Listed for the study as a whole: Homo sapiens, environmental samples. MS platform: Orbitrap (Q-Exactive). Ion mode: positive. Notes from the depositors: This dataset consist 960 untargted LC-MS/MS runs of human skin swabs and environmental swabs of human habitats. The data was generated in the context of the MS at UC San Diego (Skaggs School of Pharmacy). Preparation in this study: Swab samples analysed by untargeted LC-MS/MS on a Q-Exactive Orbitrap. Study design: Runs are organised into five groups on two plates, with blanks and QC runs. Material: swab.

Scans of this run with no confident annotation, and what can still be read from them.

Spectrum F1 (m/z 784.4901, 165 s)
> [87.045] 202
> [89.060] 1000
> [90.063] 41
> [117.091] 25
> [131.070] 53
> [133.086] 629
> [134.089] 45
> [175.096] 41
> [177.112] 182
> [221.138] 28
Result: Likely HO-PEG17-OH, OCCOCCOCCOCCOCCOCCOCCOCCOCCOCCOCCOCCOCCOCCOCCOCCOCCO (C34H70O18, [M+NH4]+). Class: Organooxygen compounds. Confidence 0.87.
Peaks: m/z 87.045 C4H7O2+; m/z 89.060 C4H9O2+ (*CCOCCO); m/z 131.070 C6H11O3+; m/z 175.096 C8H15O4+; m/z 177.112 C8H17O4+ (*CCOCCOCCOCCO)
Ranked candidates for C34H70O18 [M+NH4]+: HO-PEG17-OH, OCCOCCOCCOCCOCCOCCOCCOCCOCCOCCOCCOCCOCCOCCOCCOCCOCCO, p=0.87; something else, p=0.13

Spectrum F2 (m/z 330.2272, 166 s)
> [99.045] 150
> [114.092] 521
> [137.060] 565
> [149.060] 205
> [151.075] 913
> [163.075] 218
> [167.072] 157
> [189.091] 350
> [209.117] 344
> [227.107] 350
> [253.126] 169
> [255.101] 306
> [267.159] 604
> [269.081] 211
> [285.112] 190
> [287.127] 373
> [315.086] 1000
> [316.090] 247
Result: Tentative composition C17H32NO5+.

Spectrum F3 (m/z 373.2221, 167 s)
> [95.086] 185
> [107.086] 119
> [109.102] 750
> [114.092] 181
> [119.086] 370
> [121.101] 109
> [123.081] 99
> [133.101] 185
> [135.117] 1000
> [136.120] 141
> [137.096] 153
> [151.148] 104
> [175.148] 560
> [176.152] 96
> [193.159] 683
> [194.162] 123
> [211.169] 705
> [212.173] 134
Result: C19H33O7+; most likely C19H32O7 as [M+H]+. No structure assigned. Confidence 0.98.
Peaks: m/z 95.086 C7H11+; m/z 107.086 C8H11+; m/z 109.102 C8H13+; m/z 119.086 C9H11+; m/z 121.101 C9H13+; m/z 123.081 C8H11O+; m/z 135.117 C10H15+; m/z 137.096 C9H13O+; m/z 151.148 C11H19+; m/z 175.148 C13H19+ (C6H14O7 lost); m/z 193.159 C13H21O+ (C6H12O6 lost); m/z 211.169 C13H23O2+ (C6H10O5 lost)
Ranked candidates for C19H32O7 [M+H]+: CC1=CC(=O)CC(C)(C)C1CCC(C)OC1OC(CO)C(O)C(O)C1O, p=0.12; something else, p=0.88

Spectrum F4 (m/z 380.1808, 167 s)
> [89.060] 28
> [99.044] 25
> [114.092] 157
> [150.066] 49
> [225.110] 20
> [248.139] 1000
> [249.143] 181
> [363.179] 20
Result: Likely CCCCCC(=O)Cc1cnc2ccn(C3OC(CO)C(O)C3O)c(=O)n12 (C18H25N3O6, [M+H]+). Class: Pyrimidine nucleosides. Confidence 0.74.
Peaks: m/z 114.092 C6H12NO+; m/z 150.066 C7H8N3O+; m/z 248.139 C13H18N3O2+ (*n1ccc2ncc(CC(=O)CCCCC)n2c1=O)
Ranked candidates for C18H25N3O6 [M+H]+: CCCCCC(=O)Cc1cnc2ccn(C3OC(CO)C(O)C3O)c(=O)n12, p=0.74; something else, p=0.26

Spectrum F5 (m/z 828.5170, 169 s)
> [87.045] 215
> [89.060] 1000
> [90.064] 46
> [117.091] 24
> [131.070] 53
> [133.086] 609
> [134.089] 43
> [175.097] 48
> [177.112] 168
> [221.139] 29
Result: Likely OCCOCCOCCOCCOCCOCCOCCOCCOCCOCCOCCOCCOCCOCCOCCOCCOCCOCCO (C36H74O19, [M+NH4]+). Class: Organooxygen compounds. Confidence 0.70.
Peaks: m/z 87.045 C4H7O2+; m/z 89.060 C4H9O2+ (*CCOCCO); m/z 131.070 C6H11O3+; m/z 175.097 C8H15O4+; m/z 177.112 C8H17O4+ (*CCOCCOCCOCCO)
Ranked candidates for C36H74O19 [M+NH4]+: OCCOCCOCCOCCOCCOCCOCCOCCOCCOCCOCCOCCOCCOCCOCCOCCOCCOCCO, p=0.70; something else, p=0.30

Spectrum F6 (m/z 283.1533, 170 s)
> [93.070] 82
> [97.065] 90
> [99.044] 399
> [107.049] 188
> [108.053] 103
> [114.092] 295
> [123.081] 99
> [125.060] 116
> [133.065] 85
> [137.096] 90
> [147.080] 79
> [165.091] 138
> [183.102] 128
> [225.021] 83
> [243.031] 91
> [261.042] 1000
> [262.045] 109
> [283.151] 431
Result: Composition C15H23O5+; not identified further. A better scan would help confirm this. Some main peaks are unassigned, so the spectrum may be mixed.

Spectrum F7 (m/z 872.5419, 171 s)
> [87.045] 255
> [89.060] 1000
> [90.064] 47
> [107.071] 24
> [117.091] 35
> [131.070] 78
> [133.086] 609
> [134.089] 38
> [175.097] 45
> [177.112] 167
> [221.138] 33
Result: Likely OCCOCCOCCOCCOCCOCCOCCOCCOCCOCCOCCOCCOCCOCCOCCOCCOCCOCCOCCO (C38H78O20, [M+NH4]+). Class: Organooxygen compounds. Confidence 0.73.
Peaks: m/z 87.045 C4H7O2+; m/z 89.060 C4H9O2+ (*CCOCCO); m/z 131.070 C6H11O3+; m/z 175.097 C8H15O4+; m/z 177.112 C8H17O4+ (*CCOCCOCCOCCO)
Ranked candidates for C38H78O20 [M+NH4]+: OCCOCCOCCOCCOCCOCCOCCOCCOCCOCCOCCOCCOCCOCCOCCOCCOCCOCCOCCO, p=0.73; something else, p=0.27

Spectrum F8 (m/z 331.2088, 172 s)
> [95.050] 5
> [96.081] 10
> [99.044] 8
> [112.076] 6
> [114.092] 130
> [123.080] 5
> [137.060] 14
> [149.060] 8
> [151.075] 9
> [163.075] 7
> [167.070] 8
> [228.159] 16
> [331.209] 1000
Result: Tentative composition C15H32NaO6+. Another ion of the same compound would help confirm this.

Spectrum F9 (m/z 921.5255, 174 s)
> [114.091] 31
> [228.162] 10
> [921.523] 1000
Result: Tentative composition C40H82NaO21+. Another ion of the same compound would help confirm this.

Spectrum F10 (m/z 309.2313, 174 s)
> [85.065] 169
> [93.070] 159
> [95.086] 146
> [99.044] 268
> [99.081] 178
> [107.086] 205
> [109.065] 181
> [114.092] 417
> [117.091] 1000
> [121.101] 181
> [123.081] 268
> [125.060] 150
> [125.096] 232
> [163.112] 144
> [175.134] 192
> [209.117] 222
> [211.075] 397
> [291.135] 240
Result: Fragments with one fitting formula: 121.101 C9H13+, 117.091 C6H13O2+, 109.065 C7H9O+, 107.086 C8H11+, 99.081 C6H11O+, 99.044 C5H7O2+, 95.086 C7H11+, 93.070 C7H9+, 85.065 C5H9O+.

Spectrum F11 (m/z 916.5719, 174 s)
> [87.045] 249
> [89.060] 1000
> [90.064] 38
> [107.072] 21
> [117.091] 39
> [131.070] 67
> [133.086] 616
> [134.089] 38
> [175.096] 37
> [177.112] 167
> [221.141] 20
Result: Likely OCCOCCOCCOCCOCCOCCOCCOCCOCCOCCOCCOCCOCCOCCOCCOCCOCCOCCOCCOCCO (C40H82O21, [M+NH4]+). Confidence 0.77.
Peaks: m/z 87.045 C4H7O2+; m/z 89.060 C4H9O2+ (*CCOCCO); m/z 131.070 C6H11O3+; m/z 177.112 C8H17O4+ (*CCOCCOCCOCCO)
Ranked candidates for C40H82O21 [M+NH4]+: OCCOCCOCCOCCOCCOCCOCCOCCOCCOCCOCCOCCOCCOCCOCCOCCOCCOCCOCCOCCO, p=0.77; something else, p=0.23

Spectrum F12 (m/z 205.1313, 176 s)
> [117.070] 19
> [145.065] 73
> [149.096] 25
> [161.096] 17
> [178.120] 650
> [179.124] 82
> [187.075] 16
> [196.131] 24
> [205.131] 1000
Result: Tentative composition C10H18N2NaO+. Confidence 0.85.
Peaks: m/z 178.120 C9H17NNaO+ (HCN lost); m/z 205.131 C10H18N2NaO+ (precursor)

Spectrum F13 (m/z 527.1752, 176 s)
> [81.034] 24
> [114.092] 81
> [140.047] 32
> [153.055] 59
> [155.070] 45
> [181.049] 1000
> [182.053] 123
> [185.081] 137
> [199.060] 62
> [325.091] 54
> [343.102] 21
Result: Tentatively COc1cc(C(=O)OCC2OC(Oc3cc(OC)c(OC)c(OC)c3)C(O)C(O)C2O)cc(OC)c1O or a related isomer (C24H30O13, [M+H]+). Class: Tannins. Confidence 0.53.
Peaks: m/z 153.055 C8H9O3+; m/z 155.070 C8H11O3+; m/z 181.049 C9H9O4+; m/z 185.081 C9H13O4+; m/z 199.060 C9H11O5+; m/z 325.091 C15H17O8+
Ranked candidates for C24H30O13 [M+H]+: COc1cc(C(=O)OCC2OC(Oc3cc(OC)c(OC)c(OC)c3)C(O)C(O)C2O)cc(OC)c1O, p=0.12; COc1cc(OC)c(OC2OC(COC(=O)c3cc(OC)c(O)c(OC)c3)C(O)C(O)C2O)c(OC)c1 (in silico), p=0.04; something else, p=0.84

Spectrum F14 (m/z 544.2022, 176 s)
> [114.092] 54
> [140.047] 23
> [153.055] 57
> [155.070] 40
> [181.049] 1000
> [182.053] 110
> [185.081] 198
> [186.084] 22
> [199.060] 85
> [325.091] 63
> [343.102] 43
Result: Tentatively COc1cc(C(=O)OCC2OC(Oc3cc(OC)c(OC)c(OC)c3)C(O)C(O)C2O)cc(OC)c1O or a related isomer (C24H30O13, [M+NH4]+). Class: Tannins. Confidence 0.53.
Peaks: m/z 153.055 C8H9O3+; m/z 181.049 C9H9O4+; m/z 185.081 C9H13O4+; m/z 199.060 C9H11O5+; m/z 325.091 C15H17O8+; m/z 343.102 C15H19O9+
Ranked candidates for C24H30O13 [M+NH4]+: COc1cc(C(=O)OCC2OC(Oc3cc(OC)c(OC)c(OC)c3)C(O)C(O)C2O)cc(OC)c1O, p=0.38; something else, p=0.62

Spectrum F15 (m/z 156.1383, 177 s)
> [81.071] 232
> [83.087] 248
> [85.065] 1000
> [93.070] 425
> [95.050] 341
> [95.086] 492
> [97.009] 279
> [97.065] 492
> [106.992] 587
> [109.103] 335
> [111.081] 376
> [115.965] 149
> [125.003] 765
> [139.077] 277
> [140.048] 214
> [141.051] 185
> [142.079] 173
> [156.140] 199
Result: Composition C9H18NO+; not identified further.

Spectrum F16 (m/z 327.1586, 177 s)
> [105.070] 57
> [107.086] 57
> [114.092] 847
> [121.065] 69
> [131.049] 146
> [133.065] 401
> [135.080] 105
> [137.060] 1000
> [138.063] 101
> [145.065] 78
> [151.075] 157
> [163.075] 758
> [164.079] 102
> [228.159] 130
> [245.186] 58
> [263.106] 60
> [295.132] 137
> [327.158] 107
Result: Tentative composition C20H23O4+. Confidence 0.80.
Peaks: m/z 105.070 C8H9+; m/z 107.086 C8H11+; m/z 121.065 C8H9O+; m/z 131.049 C9H7O+ (C11H16O3 lost); m/z 133.065 C9H9O+ (C11H14O3 lost); m/z 137.060 C8H9O2+ (C12H14O2 lost); m/z 145.065 C10H9O+ (C10H14O3 lost); m/z 151.075 C9H11O2+ (C11H12O2 lost); m/z 163.075 C10H11O2+ (C10H12O2 lost); m/z 263.106 C18H15O2+ (C2H8O2 lost); m/z 295.132 C19H19O3+ (CH4O lost); m/z 327.158 C20H23O4+ (precursor)

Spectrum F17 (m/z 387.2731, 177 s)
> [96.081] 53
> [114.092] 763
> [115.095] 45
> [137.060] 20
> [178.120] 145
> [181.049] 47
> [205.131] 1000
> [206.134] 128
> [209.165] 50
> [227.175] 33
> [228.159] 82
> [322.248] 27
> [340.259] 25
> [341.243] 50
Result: Composition C20H36N4NaO2+; not identified further. A better scan would help confirm this. Confidence 0.96.
Peaks: m/z 96.081 C6H10N+; m/z 114.092 C6H12NO+; m/z 178.120 C9H17NNaO+; m/z 205.131 C10H18N2NaO+ (C10H18N2O lost); m/z 209.165 C12H21N2O+ (C8H15N2NaO lost)

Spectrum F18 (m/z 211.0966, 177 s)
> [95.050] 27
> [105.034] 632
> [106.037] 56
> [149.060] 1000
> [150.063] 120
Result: Likely 2-(2-Hydroxyethoxy)ethyl benzoate, O=C(OCCOCCO)c1ccccc1 (C11H14O4, [M+H]+). Confidence 0.76.
Peaks: m/z 105.034 C7H5O+ benzoyl; m/z 149.060 C9H9O2+ (*CCOC(=O)c1ccccc1)
Ranked candidates for C11H14O4 [M+H]+: 2-(2-Hydroxyethoxy)ethyl benzoate, O=C(OCCOCCO)c1ccccc1, p=0.76; something else, p=0.24

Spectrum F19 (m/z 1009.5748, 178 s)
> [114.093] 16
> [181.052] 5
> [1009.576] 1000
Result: Tentative composition C44H90NaO23+. Another ion of the same compound would help confirm this.

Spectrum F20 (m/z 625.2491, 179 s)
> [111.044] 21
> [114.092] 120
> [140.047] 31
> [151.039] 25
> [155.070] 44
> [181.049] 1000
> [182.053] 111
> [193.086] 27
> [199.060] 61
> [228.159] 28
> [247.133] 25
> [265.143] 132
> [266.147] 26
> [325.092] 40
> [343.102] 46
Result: Tentatively COc1cc(C(=O)OCC2OC(OC3CC4(C)COC(C)(C3)C4(O)C=CC(C)=CC(=O)O)C(O)C(O)C2O)cc(OC)c1O or a related isomer (C30H40O14, [M+H]+). Class: Tannins. Confidence 0.63.
Peaks: m/z 155.070 C8H11O3+; m/z 181.049 C9H9O4+; m/z 199.060 C9H11O5+; m/z 265.143 C15H21O4+; m/z 325.092 C15H17O8+; m/z 343.102 C15H19O9+
Ranked candidates for C30H40O14 [M+H]+: COc1cc(C(=O)OCC2OC(OC3CC4(C)COC(C)(C3)C4(O)C=CC(C)=CC(=O)O)C(O)C(O)C2O)cc(OC)c1O, p=0.63; something else, p=0.37

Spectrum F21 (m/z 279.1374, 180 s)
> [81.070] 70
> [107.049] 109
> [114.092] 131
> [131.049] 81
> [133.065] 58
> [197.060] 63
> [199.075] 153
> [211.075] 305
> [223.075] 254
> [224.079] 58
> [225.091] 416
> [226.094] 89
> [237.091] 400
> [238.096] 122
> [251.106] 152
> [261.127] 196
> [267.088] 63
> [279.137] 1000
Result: C19H19O2+; most likely C19H18O2 as [M+H]+. No structure assigned. Confidence 0.87.
Peaks: m/z 81.070 C6H9+ (C13H10O2 lost); m/z 107.049 C7H7O+ (C12H12O lost); m/z 131.049 C9H7O+ (C10H12O lost); m/z 133.065 C9H9O+ (C10H10O lost); m/z 197.060 C13H9O2+ (C6H10 lost); m/z 199.075 C13H11O2+ (C6H8 lost); m/z 211.075 C14H11O2+ (C5H8 lost); m/z 223.075 C15H11O2+ (C4H8 lost); m/z 225.091 C15H13O2+ (C4H6 lost); m/z 237.091 C16H13O2+ (C3H6 lost); m/z 251.106 C17H15O2+ (C2H4 lost); m/z 261.127 C19H17O+ (H2O lost); m/z 279.137 C19H19O2+ (precursor)
Ranked candidates for C19H18O2 [M+H]+: Oc1ccc2cc1-c1cc(ccc1O)CCC=CC=CC2, p=0.21; Oc1ccc2cc1Oc1ccc(cc1)CCC=CC=CC2, p=0.08; something else, p=0.71

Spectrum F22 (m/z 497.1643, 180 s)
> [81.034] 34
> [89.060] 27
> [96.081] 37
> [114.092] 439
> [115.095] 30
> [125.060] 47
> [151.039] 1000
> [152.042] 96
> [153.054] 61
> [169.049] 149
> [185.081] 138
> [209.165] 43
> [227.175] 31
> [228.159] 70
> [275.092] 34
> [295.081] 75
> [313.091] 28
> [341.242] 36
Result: Tentatively COc1cc(C(=O)OCC2OC(Oc3cc(OC)c(OC)c(OC)c3)C(O)C(O)C2O)ccc1O or a related isomer (C23H28O12, [M+H]+). Class: Tannins. Confidence 0.52.
Peaks: m/z 125.060 C7H9O2+; m/z 151.039 C8H7O3+; m/z 153.054 C8H9O3+; m/z 169.049 C8H9O4+; m/z 185.081 C9H13O4+; m/z 295.081 C14H15O7+
Ranked candidates for C23H28O12 [M+H]+: COc1cc(C(=O)OCC2OC(Oc3cc(OC)c(OC)c(OC)c3)C(O)C(O)C2O)ccc1O, p=0.27; something else, p=0.73

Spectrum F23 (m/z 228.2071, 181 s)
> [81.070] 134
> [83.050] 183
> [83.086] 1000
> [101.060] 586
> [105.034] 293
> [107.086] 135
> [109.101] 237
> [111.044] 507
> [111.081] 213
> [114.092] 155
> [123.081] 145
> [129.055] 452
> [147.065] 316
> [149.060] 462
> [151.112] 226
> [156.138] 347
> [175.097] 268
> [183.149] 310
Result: Tentative composition C12H26N3O+. A better scan would help confirm this. Confidence 0.83.
Peaks: m/z 81.070 C6H9+ (C6H17N3O lost); m/z 83.050 C5H7O+ (C7H19N3 lost); m/z 83.086 C6H11+ (C6H15N3O lost); m/z 105.034 C7H5O+ (C5H21N3 lost); m/z 107.086 C8H11+ (C4H15N3O lost); m/z 109.101 C8H13+ (C4H13N3O lost); m/z 111.081 C7H11O+ (C5H15N3 lost); m/z 114.092 C6H12NO+ (C6H14N2 lost); m/z 123.081 C8H11O+ (C4H15N3 lost); m/z 156.138 C9H18NO+ (C3H8N2 lost); m/z 183.149 C10H19N2O+ (C2H7N lost)

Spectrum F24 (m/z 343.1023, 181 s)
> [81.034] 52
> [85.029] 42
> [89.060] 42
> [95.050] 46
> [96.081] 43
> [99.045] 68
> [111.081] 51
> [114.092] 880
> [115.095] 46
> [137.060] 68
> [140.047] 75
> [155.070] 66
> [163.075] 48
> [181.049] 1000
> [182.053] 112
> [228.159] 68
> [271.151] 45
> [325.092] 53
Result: Tentative composition C15H19O9+. Confidence 0.60.
Peaks: m/z 81.034 C5H5O+; m/z 85.029 C4H5O2+; m/z 89.060 C4H9O2+; m/z 95.050 C6H7O+; m/z 99.045 C5H7O2+; m/z 111.081 C7H11O+; m/z 137.060 C8H9O2+; m/z 155.070 C8H11O3+ (C7H8O6 lost); m/z 163.075 C10H11O2+ (C5H8O7 lost); m/z 181.049 C9H9O4+ (C6H10O5 lost); m/z 325.092 C15H17O8+ (H2O lost)

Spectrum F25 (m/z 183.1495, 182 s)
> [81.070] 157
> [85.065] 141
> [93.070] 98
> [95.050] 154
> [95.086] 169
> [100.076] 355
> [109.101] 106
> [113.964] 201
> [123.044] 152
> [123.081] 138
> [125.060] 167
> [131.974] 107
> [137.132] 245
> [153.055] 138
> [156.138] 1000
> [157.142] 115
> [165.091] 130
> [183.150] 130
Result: C10H19N2O+; most likely C10H18N2O as [M+H]+. No structure assigned. A better scan would help confirm this. Confidence 0.74.
Peaks: m/z 81.070 C6H9+ (C4H10N2O lost); m/z 85.065 C5H9O+ (C5H10N2 lost); m/z 93.070 C7H9+ (C3H10N2O lost); m/z 95.050 C6H7O+ (C4H12N2 lost); m/z 95.086 C7H11+ (C3H8N2O lost); m/z 100.076 C5H10NO+ (C5H9N lost); m/z 109.101 C8H13+ (C2H6N2O lost); m/z 123.081 C8H11O+ (C2H8N2 lost); m/z 156.138 C9H18NO+ (HCN lost); m/z 183.150 C10H19N2O+ (precursor)
